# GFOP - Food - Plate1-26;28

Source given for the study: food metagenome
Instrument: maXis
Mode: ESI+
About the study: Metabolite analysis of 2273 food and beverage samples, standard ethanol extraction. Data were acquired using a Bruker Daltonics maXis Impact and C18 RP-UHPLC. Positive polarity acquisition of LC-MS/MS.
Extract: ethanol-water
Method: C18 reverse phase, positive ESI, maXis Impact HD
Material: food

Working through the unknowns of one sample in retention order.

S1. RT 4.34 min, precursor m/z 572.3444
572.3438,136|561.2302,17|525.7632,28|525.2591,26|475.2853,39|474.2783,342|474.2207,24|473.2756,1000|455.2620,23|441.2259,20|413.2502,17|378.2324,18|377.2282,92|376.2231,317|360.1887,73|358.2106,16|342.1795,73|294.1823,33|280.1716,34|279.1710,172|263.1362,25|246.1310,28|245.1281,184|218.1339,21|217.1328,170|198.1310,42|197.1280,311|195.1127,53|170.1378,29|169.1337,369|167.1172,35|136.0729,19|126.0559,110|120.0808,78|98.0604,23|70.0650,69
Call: Tentatively CC(C)CC(NC(=O)C(Cc1ccccc1)NC(=O)C1CCCN1C(=O)C1CCCN1C(=O)C(N)C(C)C)C(=O)O or a related isomer (C30H45N5O6, [M+H]+). Class: Polypeptides.
Assigned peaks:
- m/z 70.0650 C4H8N+
- m/z 120.0808 C8H10N+
- m/z 126.0559 C6H8NO2+
- m/z 169.1337 C9H17N2O+
- m/z 195.1127 C10H15N2O2+
- m/z 197.1280 C10H17N2O2+
- m/z 217.1328 C13H17N2O+
- m/z 245.1281 C14H17N2O2+
- m/z 279.1710 C15H23N2O3+
- m/z 360.1887 C14H26N5O6+
- m/z 376.2231 C20H30N3O4+
- m/z 473.2756 C25H37N4O5+ loss of C5H9NO
- m/z 572.3438 C30H46N5O6+ precursor
Chance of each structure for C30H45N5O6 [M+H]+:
- CC(C)CC(NC(=O)C(Cc1ccccc1)NC(=O)C1CCCN1C(=O)C1CCCN1C(=O)C(N)C(C)C)C(=O)O (54%)
- CCC(C)C(NC(=O)C(Cc1ccccc1)NC(=O)C1CCCN1C(=O)C1CCCN1C(=O)C(N)C(C)C)C(=O)O (in silico) (5%)
- other (41%)

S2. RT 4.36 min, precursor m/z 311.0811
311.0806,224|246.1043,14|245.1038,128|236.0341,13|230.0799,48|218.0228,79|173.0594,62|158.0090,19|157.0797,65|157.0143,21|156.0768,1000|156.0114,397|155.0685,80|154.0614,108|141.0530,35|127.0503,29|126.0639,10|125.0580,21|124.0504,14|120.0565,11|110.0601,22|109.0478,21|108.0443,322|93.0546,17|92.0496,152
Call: [M+H]+ of C12H14N4O4S, probably Sulfadimethoxine, COc1cc(NS(=O)(=O)c2ccc(N)cc2)nc(OC)n1. Class: Benzene and substituted derivatives.
Assigned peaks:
- m/z 92.0496 C6H6N+ from *c1ccc(N)cc1
- m/z 108.0443 C6H6NO+
- m/z 154.0614 C6H8N3O2+ from *Nc1cc(OC)nc(OC)n1
- m/z 156.0114 C6H6NO2S+ from *S(=O)(=O)c1ccc(N)cc1
- m/z 156.0768 C6H10N3O2+ from *Nc1cc(OC)nc(OC)n1
- m/z 218.0228 C6H8N3O4S+ from *S(=O)(=O)Nc1cc(OC)nc(OC)n1
- m/z 245.1038 C12H13N4O2+ loss of H2O2S
- m/z 311.0806 C12H15N4O4S+ precursor
Chance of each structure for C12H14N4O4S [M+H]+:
- Sulfadimethoxine, COc1cc(NS(=O)(=O)c2ccc(N)cc2)nc(OC)n1 (79%)
- sulphamoprine, COc1cc(OC)nc(NS(=O)(=O)c2ccc(N)cc2)n1 (9%)
- Sulfadoxine, COc1ncnc(NS(=O)(=O)c2ccc(N)cc2)c1OC (5%)
- other (7%)

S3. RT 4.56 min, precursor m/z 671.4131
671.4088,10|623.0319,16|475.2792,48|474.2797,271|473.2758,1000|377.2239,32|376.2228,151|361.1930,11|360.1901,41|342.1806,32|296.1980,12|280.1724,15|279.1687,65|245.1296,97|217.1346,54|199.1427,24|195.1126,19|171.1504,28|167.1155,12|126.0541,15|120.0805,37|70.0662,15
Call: Tentatively CC(C)CC(NC(=O)C(Cc1ccccc1)NC(=O)C1CCCN1C(=O)C1CCCN1C(=O)C(NC(=O)C(N)C(C)C)C(C)C)C(=O)O or a related isomer (C35H54N6O7, [M+H]+). Class: Polypeptides.
Assigned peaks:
- m/z 217.1346 C13H17N2O+
- m/z 376.2228 C20H30N3O4+
- m/z 473.2758 C25H37N4O5+
- m/z 671.4088 C35H55N6O7+ precursor
Chance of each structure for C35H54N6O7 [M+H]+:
- CC(C)CC(NC(=O)C(Cc1ccccc1)NC(=O)C1CCCN1C(=O)C1CCCN1C(=O)C(NC(=O)C(N)C(C)C)C(C)C)C(=O)O (58%)
- CCC(C)C(NC(=O)C(Cc1ccccc1)NC(=O)C1CCCN1C(=O)C1CCCN1C(=O)C(NC(=O)C(N)C(C)C)C(C)C)C(=O)O (in silico) (5%)
- other (37%)

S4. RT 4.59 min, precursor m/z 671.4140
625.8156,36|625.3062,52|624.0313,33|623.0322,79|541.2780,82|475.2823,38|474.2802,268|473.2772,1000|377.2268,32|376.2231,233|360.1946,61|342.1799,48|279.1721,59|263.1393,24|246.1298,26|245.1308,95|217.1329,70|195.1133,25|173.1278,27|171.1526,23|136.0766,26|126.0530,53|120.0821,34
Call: Tentatively CC(C)CC(NC(=O)C(Cc1ccccc1)NC(=O)C1CCCN1C(=O)C1CCCN1C(=O)C(NC(=O)C(N)C(C)C)C(C)C)C(=O)O or a related isomer (C35H54N6O7, [M+H]+). Class: Polypeptides.
Assigned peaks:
- m/z 217.1329 C13H17N2O+
- m/z 376.2231 C20H30N3O4+
- m/z 473.2772 C25H37N4O5+
- m/z 541.2780 C27H37N6O6+
Chance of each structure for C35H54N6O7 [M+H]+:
- CC(C)CC(NC(=O)C(Cc1ccccc1)NC(=O)C1CCCN1C(=O)C1CCCN1C(=O)C(NC(=O)C(N)C(C)C)C(C)C)C(=O)O (57%)
- CCC(C)C(NC(=O)C(Cc1ccccc1)NC(=O)C1CCCN1C(=O)C1CCCN1C(=O)C(NC(=O)C(N)C(C)C)C(C)C)C(=O)O (in silico) (5%)
- other (38%)

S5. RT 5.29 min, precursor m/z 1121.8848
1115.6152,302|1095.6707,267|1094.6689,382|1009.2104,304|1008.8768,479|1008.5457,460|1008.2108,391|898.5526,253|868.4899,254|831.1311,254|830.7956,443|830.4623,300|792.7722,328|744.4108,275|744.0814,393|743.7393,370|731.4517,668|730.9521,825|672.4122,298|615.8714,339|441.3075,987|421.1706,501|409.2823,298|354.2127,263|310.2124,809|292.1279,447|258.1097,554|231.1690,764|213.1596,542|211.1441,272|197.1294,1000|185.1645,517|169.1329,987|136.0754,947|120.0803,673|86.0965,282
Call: Fragments with one fitting formula: 136.0754 C8H10NO+, 120.0803 C8H10N+, 86.0965 C5H12N+.

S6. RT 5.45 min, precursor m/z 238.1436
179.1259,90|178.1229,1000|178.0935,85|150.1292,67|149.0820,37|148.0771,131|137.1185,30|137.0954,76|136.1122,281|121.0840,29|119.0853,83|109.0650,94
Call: Ion C13H20NO3+, likely [M+H]+ of C13H19NO3; structure open.
Assigned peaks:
- m/z 109.0650 C7H9O+
- m/z 119.0853 C9H11+
- m/z 136.1122 C9H14N+
- m/z 137.0954 C9H13O+
- m/z 178.1229 C11H16NO+ loss of C2H4O2

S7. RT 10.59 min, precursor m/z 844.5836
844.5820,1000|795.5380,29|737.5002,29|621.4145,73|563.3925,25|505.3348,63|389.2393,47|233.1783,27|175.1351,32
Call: Best ion formula, uncertain: C49H83NO8P+. This scan alone may not settle the call.

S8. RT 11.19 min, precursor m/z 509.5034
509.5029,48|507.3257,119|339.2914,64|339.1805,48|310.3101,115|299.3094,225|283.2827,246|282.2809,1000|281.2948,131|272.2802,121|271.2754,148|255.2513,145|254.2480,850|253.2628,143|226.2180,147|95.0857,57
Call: Composition C32H65N2O2+; not identified further. This scan alone may not settle the call.

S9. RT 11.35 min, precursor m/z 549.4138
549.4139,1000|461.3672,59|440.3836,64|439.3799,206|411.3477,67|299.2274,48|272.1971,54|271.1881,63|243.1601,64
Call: Best ion formula, uncertain: C31H58NaO6+.
Assigned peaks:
- m/z 243.1601 C13H23O4+
- m/z 271.1881 C13H28NaO4+
- m/z 411.3477 C25H47O4+
- m/z 439.3799 C27H51O4+
- m/z 549.4139 C31H58NaO6+ precursor

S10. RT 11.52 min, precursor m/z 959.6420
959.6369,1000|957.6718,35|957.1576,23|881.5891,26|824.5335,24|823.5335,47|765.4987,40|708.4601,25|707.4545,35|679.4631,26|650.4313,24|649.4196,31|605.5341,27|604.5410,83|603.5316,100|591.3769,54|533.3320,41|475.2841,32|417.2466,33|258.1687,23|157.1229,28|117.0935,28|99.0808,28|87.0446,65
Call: Fragments with one fitting formula: 157.1229 C9H17O2+, 99.0808 C6H11O+, 87.0446 C4H7O2+.

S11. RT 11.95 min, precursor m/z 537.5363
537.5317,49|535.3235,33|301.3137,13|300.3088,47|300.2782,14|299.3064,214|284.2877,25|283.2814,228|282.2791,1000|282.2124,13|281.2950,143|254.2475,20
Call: Tentatively N-[2-(hexadecanoylamino)ethyl]hexadecanamide, CCCCCCCCCCCCCCCC(=O)NCCNC(=O)CCCCCCCCCCCCCCC or a related isomer (C34H68N2O2, [M+H]+). Class: Fatty Acyls.
Assigned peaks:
- m/z 281.2950 C18H37N2+
- m/z 282.2791 C18H36NO+
- m/z 299.3064 C18H39N2O+
- m/z 537.5317 C34H69N2O2+ precursor
Chance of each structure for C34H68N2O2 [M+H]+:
- N-[2-(hexadecanoylamino)ethyl]hexadecanamide, CCCCCCCCCCCCCCCC(=O)NCCNC(=O)CCCCCCCCCCCCCCC (68%)
- other (32%)

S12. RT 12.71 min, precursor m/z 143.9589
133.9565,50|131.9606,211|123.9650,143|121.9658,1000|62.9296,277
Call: Likely inorganic or metal-containing ion.

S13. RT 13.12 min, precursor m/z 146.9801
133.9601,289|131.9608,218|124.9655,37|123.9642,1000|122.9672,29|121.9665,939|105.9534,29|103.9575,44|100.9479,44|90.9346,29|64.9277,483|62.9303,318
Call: Likely inorganic or metal-containing ion.
